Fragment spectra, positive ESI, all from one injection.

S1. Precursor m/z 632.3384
strong (>30%): 456.3062 [C26H43NNaO4+] 632.3383 [precursor]
medium (5-30%): 457.3102
weak (<5%): 433.3080 438.2957 [C26H41NNaO3+] 455.2776 489.6617 512.2899
Best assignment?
[M+Na]+ of C32H51NO10; a weak lead is CC(CCC(=O)NCC(=O)O)C1CCC2C3CCC4CC(OC5OC(C(=O)O)C(O)C(O)C5O)CCC4(C)C3CCC12C or something close to it. Class: Steroids and steroid derivatives.
Possible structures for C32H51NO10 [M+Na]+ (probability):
0.40 CC(CCC(=O)NCC(=O)O)C1CCC2C3CCC4CC(OC5OC(C(=O)O)C(O)C(O)C5O)CCC4(C)C3CCC12C
0.60 something else

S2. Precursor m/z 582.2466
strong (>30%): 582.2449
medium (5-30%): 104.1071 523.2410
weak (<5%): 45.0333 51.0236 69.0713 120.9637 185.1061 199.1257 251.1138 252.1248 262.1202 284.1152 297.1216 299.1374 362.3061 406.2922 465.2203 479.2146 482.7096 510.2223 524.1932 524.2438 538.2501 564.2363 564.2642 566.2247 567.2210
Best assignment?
Precursor loses H2O to 564.2363. By mass alone: 104.1071 C5H14NO+, 45.0333 C2H5O+. Possible markers: 104.1071 (choline).

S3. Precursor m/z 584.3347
strong (>30%): 104.1072 [C5H14NO+] 184.0721 [C5H15NO4P+] 566.3232 [C30H49NO7P+ (H2O lost)]
medium (5-30%): 548.3136 [C30H47NO6P+ (2 H2O lost)] 567.3251
weak (<5%): 86.0956 [C5H12N+] 124.9992 297.1259 567.2290
Best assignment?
C30H51NO8P+; most likely C30H50NO8P as [M+H]+. No structure assigned. Class: Glycerophospholipids.

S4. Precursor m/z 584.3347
strong (>30%): 104.1073 [C5H14NO+] 184.0727 [C5H15NO4P+] 566.3215 [C30H49NO7P+ (H2O lost)]
medium (5-30%): 297.1196 548.3113 [C30H47NO6P+ (2 H2O lost)] 567.3262 584.3307 [precursor]
weak (<5%): 60.0802 74.0237 86.0960
Best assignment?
C30H51NO8P+; most likely C30H50NO8P as [M+H]+. No structure assigned. Class: Glycerophospholipids.

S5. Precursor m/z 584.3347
strong (>30%): 104.1070 [C5H14NO+] 184.0727 [C5H15NO4P+] 566.3226 [C30H49NO7P+ (H2O lost)]
medium (5-30%): 298.1255 525.2539 567.3259
weak (<5%): 60.0811 86.0933 124.9984 131.0846 185.0775 237.0997 284.1126 355.2593 401.2633 548.3165 567.2283
What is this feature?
C30H51NO8P+; most likely C30H50NO8P as [M+H]+. No structure assigned. Class: Glycerophospholipids.

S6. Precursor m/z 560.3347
strong (>30%): 104.1070 [C5H14NO+] 184.0727 [C5H15NO4P+] 542.3226 [C28H49NO7P+ (H2O lost)]
medium (5-30%): 524.3135 [C28H47NO6P+ (2 H2O lost)] 543.3246
weak (<5%): 86.0968 105.1102 525.3158 560.3313 [precursor]
Which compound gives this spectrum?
Probably LPC 20:4;O, C28H50NO8P, as [M+H]+.

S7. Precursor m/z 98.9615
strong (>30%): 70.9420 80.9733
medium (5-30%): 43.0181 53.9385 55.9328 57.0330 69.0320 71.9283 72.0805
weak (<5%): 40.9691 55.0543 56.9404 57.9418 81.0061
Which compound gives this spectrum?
Reads as inorganic or metal-containing ion.

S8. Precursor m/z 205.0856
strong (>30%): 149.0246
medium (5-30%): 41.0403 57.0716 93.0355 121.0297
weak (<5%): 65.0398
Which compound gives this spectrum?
Best ion formula, uncertain: C12H13O3+. This spectrum alone may not be enough to confirm it.

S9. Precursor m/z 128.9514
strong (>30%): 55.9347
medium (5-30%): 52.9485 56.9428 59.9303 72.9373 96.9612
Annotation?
Reads as inorganic or metal-containing ion.

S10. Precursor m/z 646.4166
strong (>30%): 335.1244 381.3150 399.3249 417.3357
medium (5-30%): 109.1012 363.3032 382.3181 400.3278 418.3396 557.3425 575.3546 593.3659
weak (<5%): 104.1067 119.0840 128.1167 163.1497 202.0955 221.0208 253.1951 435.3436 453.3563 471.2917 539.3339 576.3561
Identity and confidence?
C33H60NO11+; most likely C33H56O11 as [M+NH4]+. No structure assigned.

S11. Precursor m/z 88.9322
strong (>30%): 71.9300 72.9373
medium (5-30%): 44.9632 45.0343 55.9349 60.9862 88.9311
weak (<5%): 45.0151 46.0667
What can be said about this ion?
Reads as inorganic or metal-containing ion.

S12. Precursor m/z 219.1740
strong (>30%): 57.0707 [C4H9+] 219.1737 [precursor]
medium (5-30%): 41.0390 [C3H5+] 84.9962 105.0693 [C8H9+] 107.0850 [C8H11+] 119.0848 [C9H11+] 128.9668 133.1021 157.1013 [C12H13+ (C3H10O lost)] 163.1128 172.8640 177.1232 203.1427 [C14H19O+ (CH4 lost)]
weak (<5%): 69.0713 91.0546 93.0689 95.0834 98.9729 121.0986 123.0787 135.1139 145.1022 159.1197 173.8648 175.1103 200.9194 210.0873
What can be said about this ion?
Best ion formula, uncertain: C15H23O+. This spectrum alone may not be enough to confirm it.
Possible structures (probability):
0.10 C=C1C=C(C(C)(C)C)C(=O)C(C(C)(C)C)=C1 as [M+H]+
0.07 3,5-Di-tert-butyl-4-hydroxybenzyl alcohol, CC(C)(C)c1cc(CO)cc(C(C)(C)C)c1O as [M+H-H2O]+
0.05 3,5-Di-tert-butylbenzaldehyde, CC(C)(C)c1cc(C=O)cc(C(C)(C)C)c1 as [M+H]+
0.78 something else

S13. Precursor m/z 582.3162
strong (>30%): 104.1068 [C5H14NO+] 523.2415 [C25H41NaO8P+ (C3H9N lost)] 582.3130 [precursor]
medium (5-30%): 86.0965 [C5H12N+] 399.2490
weak (<5%): 105.1119 146.9817 251.1168 297.1194 479.2104 505.2261 524.2459
Best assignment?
A weak lead: PC 20:3, C28H50NO8P, [M+Na]+.

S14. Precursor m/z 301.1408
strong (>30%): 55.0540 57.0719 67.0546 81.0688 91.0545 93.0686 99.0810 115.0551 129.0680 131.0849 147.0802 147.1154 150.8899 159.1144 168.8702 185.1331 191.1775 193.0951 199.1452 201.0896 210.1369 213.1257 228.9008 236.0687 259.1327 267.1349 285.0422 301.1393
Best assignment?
Best ion formula, uncertain: C16H22NaO4+.

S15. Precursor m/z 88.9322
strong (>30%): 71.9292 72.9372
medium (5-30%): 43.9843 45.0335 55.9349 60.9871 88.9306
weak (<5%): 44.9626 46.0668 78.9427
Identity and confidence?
Reads as inorganic or metal-containing ion.

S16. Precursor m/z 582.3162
strong (>30%): 104.1067 [C5H14NO+] 523.2411 [C25H41NaO8P+ (C3H9N lost)] 582.3142 [precursor]
medium (5-30%): 86.0963 [C5H12N+] 105.1112 297.1233 399.2450 524.2467
weak (<5%): 146.9801 206.0184 479.2250 567.2230
Best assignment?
A weak lead: PC 20:3, C28H50NO8P, [M+Na]+.

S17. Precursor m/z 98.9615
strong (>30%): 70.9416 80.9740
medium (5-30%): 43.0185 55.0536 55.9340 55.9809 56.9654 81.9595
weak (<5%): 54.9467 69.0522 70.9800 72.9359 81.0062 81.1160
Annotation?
Reads as inorganic or metal-containing ion.

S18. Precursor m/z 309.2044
strong (>30%): 55.0549 [C4H7+] 67.0539 [C5H7+] 107.0848 [C8H11+] 109.1012 [C8H13+] 165.0893 263.1991 [C17H27O2+ (CH2O2 lost)] 291.1948 [C18H27O3+ (H2O lost)]
medium (5-30%): 53.0392 [C4H5+] 57.0348 69.0331 [C4H5O+] 69.0696 [C5H9+] 79.0550 [C6H7+] 81.0702 [C6H9+] 83.0867 95.0846 [C7H11+] 97.1010 [C7H13+] 105.0679 121.1014 [C9H13+] 125.0931 139.1125 171.1128 173.0918 177.1264 [C12H17O+] 207.1345 245.1841 255.1660 264.0885 271.9464
What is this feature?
Best ion formula, uncertain: C18H29O4+. This spectrum alone may not be enough to confirm it.

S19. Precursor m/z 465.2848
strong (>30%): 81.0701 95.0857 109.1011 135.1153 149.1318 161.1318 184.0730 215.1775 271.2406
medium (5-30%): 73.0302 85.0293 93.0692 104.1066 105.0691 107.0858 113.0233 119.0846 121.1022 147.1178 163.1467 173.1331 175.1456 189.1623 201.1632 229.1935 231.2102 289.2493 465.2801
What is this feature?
By mass alone: 161.1318 C12H17+, 149.1318 C11H17+, 119.0846 C9H11+, 113.0233 C5H5O3+, 109.1011 C8H13+, 107.0858 C8H11+, 105.0691 C8H9+, 104.1066 C5H14NO+, 95.0857 C7H11+, 93.0692 C7H9+, 81.0701 C6H9+. Possible markers: 104.1066 (choline).

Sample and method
Organism: Homo sapiens
Instrument: 6545 Q-TOF LC/MS
Study design: The study tests how chromatographic conditions affect compound identification in untargeted metabolomics of human samples. HILIC and reversed-phase LC were compared while varying injection volume, sample dilution, gradient length and iterative acquisition.
Title: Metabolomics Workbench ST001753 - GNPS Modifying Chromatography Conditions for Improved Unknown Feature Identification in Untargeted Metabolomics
Tags: GNPS
Accession: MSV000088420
